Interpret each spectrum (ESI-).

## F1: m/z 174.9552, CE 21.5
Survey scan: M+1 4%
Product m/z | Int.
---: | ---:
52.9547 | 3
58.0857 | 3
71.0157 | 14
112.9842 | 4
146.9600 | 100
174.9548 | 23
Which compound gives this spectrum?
Likely inorganic or metal-containing ion. RT 26.3 min.

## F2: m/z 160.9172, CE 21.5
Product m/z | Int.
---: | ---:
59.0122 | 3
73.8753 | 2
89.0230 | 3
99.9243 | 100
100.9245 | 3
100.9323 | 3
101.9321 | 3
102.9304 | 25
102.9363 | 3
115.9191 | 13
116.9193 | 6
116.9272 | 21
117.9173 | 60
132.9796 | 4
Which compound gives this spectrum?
Likely inorganic or metal-containing ion. The spectrum may be mixed. RT 26.3 min.

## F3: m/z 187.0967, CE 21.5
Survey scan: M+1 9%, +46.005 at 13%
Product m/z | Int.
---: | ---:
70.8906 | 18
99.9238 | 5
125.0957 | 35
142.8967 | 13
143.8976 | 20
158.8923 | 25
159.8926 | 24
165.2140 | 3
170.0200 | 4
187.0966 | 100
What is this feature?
Likely inorganic or metal-containing ion. This scan alone may not settle the call. RT 26.3 min.

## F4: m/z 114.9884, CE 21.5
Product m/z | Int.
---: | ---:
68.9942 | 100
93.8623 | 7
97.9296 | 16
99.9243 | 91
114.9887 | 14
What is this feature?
Likely inorganic or metal-containing ion. This scan alone may not settle the call. The spectrum may be mixed. RT 26.3 min.

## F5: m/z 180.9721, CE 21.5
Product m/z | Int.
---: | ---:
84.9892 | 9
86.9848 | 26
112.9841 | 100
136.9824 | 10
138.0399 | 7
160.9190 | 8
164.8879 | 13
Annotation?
Likely inorganic or metal-containing ion. The spectrum may be mixed. RT 26.3 min.

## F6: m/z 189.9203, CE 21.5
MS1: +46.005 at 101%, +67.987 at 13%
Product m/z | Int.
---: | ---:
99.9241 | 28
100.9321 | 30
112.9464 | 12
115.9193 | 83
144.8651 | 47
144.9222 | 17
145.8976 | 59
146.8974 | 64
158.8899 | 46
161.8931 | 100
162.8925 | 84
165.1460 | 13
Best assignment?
Likely inorganic or metal-containing ion. RT 26.3 min.

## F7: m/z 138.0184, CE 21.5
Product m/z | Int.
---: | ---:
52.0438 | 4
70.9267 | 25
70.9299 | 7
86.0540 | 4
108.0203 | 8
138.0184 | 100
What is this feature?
Likely inorganic or metal-containing ion. This scan alone may not settle the call. RT 26.4 min.

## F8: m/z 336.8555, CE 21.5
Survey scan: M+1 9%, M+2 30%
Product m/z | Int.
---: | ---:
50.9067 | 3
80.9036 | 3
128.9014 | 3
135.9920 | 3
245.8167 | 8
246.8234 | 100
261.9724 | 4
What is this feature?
Likely inorganic or metal-containing ion. RT 26.4 min.

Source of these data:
Source: Solanum lycopersicum
Instrument: Thermo Q Exactive Plus Orbitrap
Study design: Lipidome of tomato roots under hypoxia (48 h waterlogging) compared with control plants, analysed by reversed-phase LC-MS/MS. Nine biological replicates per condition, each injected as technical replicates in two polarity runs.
Method: C30 reversed phase, negative mode
Treatment: hypoxia (48 h waterlogging)
Material: roots
Strain: Moneymaker
Extract: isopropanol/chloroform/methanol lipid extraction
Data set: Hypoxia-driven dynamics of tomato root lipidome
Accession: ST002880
